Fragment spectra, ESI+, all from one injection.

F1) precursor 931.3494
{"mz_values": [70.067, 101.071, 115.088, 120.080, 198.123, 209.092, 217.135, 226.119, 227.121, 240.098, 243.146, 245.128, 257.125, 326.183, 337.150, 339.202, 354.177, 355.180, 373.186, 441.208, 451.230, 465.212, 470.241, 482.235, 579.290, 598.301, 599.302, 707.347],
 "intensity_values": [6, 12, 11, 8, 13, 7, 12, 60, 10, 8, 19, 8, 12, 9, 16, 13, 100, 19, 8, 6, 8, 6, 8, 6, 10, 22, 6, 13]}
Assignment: By mass alone: 101.071 C4H9N2O+. No formula scored well. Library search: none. Retention time: 288 s.

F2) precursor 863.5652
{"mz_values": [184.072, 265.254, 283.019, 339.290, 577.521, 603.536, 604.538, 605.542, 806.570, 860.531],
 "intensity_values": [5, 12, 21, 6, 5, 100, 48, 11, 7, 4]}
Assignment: C45H84O13P+; most likely C45H83O13P as [M+H]+. No structure assigned. Retention time: 520 s.
Peak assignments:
  603.536 = C39H71O4+
  577.521 = C37H69O4+
  339.290 = C21H39O3+
  265.254 = C18H33O+

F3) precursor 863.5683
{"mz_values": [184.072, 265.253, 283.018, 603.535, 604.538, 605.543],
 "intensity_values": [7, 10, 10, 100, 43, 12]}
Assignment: C45H84O13P+; most likely C45H83O13P as [M+H]+. No structure assigned. Retention time: 555 s.
Peak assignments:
  603.535 = C39H71O4+
  265.253 = C18H33O+

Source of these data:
Source given for the study: food metagenome
Mass spectrometer: maXis
Extract: ethanol-water
Material: food
Method: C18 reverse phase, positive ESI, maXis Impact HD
Study: GFOP - Food - Plate1-26;28
MassIVE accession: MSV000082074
